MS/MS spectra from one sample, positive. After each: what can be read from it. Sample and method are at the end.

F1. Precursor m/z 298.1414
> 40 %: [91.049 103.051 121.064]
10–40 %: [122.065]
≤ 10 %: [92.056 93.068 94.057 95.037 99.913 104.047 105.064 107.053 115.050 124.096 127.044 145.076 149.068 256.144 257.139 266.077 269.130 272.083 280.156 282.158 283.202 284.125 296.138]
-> Ion formula C18H20NO3+; adduct and structure open. A better scan would help confirm this. Observed at 15.9 min.

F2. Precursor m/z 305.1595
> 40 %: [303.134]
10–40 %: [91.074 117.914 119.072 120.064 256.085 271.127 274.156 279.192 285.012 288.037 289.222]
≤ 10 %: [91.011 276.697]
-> Low-mass fragments fit 120.064 C4H10NO3+, 91.074 C4H11O2+. Formula: undetermined. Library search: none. Observed at 15.8 min.

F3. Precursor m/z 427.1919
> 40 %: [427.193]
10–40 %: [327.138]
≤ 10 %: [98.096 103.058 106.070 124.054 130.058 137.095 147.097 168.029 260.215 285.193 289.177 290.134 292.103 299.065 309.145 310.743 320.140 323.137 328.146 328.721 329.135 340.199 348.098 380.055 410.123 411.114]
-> Low-mass fragments fit 98.096 C6H12N+. Formula: undetermined. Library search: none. Observed at 15.8 min.

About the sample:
Sample origin: Bacteria (unidentified marine isolate)
MS platform: micrOTOF-Q II
Extract: ethyl acetate
Insecticidal activity class: C
Material: bacterial culture extract
Medium: A1 liquid medium
Method: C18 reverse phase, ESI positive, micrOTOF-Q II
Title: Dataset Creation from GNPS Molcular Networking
